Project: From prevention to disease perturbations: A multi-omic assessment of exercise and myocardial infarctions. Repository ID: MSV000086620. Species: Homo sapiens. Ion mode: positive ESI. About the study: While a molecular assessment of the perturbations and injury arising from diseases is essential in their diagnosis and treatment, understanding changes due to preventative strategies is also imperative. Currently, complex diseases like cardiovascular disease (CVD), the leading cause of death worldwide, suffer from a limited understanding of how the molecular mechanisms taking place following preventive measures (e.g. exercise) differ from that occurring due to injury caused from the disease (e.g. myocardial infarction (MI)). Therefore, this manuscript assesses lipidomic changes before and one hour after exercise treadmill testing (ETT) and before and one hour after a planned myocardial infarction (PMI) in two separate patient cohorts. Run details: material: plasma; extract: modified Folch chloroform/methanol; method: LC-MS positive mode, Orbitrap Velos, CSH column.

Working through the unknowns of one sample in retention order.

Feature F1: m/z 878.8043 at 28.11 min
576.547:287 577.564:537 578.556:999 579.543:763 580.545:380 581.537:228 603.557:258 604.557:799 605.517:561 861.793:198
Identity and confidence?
Composition C55H106NO6+; not identified further. The selected precursor is its M+2 isotope peak.

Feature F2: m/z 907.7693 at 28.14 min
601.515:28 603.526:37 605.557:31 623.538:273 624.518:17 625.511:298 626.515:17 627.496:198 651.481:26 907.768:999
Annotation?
Best ion formula, uncertain: C57H104NaO6+. Class: Glycerolipids.

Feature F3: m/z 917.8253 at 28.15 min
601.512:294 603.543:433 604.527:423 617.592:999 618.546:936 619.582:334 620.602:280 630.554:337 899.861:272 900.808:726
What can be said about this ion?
Best ion formula, uncertain: C57H109N2O6+.
